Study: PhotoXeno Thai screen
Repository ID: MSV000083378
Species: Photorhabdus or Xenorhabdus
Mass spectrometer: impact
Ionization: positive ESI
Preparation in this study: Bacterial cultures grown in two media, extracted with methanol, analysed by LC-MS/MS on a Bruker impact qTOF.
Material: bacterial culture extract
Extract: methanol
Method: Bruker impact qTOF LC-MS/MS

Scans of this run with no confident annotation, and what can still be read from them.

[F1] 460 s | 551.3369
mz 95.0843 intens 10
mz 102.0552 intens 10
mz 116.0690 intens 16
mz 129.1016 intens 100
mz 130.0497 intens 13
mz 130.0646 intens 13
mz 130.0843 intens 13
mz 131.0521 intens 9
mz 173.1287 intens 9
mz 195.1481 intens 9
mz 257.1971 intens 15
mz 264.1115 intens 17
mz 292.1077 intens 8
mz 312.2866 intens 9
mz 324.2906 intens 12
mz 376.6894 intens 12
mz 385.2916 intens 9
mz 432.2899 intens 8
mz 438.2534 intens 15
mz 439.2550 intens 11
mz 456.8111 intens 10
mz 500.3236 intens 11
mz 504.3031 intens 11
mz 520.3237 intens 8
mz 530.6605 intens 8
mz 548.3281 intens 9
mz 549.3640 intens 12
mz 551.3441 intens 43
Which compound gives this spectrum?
By mass alone: 116.0690 C5H10NO2+, 102.0552 C4H8NO2+. No confident formula. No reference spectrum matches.

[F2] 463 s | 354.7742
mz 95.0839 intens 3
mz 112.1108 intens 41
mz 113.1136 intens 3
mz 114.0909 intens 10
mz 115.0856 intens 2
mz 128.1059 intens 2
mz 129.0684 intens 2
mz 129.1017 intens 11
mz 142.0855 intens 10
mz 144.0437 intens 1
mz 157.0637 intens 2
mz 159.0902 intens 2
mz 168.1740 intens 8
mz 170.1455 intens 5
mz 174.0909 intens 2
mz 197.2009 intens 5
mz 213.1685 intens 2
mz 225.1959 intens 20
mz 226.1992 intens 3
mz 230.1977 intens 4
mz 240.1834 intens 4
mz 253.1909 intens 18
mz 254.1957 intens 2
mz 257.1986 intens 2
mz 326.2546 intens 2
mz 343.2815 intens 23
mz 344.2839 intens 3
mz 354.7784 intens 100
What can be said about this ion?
By mass alone: 115.0856 C5H11N2O+, 112.1108 C7H14N+. No confident formula. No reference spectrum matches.

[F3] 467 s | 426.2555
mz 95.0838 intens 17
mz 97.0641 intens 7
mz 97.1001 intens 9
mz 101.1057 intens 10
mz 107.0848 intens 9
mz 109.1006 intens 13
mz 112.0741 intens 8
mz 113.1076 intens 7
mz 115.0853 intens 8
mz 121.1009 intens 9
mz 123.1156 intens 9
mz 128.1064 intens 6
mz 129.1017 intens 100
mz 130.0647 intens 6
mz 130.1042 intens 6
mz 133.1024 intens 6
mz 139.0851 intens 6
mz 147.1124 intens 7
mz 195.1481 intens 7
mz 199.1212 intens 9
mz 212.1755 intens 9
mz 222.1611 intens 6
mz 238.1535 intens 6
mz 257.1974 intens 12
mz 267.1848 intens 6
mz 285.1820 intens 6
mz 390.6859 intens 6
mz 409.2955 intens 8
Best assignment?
By mass alone: 115.0853 C5H11N2O+, 113.1076 C6H13N2+, 101.1057 C5H13N2+, 97.1001 C7H13+. No confident formula. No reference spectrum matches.
